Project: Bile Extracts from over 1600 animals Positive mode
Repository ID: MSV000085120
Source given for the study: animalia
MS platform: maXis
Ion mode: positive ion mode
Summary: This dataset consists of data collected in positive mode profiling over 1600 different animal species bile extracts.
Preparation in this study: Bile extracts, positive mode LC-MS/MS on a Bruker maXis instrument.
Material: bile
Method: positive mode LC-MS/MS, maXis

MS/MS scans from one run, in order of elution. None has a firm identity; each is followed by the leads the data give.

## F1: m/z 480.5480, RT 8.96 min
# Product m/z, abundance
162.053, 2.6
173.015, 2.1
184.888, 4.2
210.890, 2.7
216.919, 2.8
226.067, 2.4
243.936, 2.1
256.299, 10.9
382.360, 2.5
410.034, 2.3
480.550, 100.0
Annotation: Tentative composition C33H70N+.

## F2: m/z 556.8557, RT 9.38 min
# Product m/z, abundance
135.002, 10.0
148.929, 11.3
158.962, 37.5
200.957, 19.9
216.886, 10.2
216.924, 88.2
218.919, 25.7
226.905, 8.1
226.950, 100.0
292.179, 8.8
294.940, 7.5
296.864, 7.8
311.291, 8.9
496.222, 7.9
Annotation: Reads as inorganic or metal-containing ion.

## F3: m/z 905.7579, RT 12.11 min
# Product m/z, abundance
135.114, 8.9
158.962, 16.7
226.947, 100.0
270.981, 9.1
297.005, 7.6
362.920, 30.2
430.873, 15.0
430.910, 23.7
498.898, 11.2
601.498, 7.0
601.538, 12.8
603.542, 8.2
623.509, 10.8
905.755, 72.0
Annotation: Tentative composition C59H101O6+. Some main peaks are unassigned, so the spectrum may be mixed.
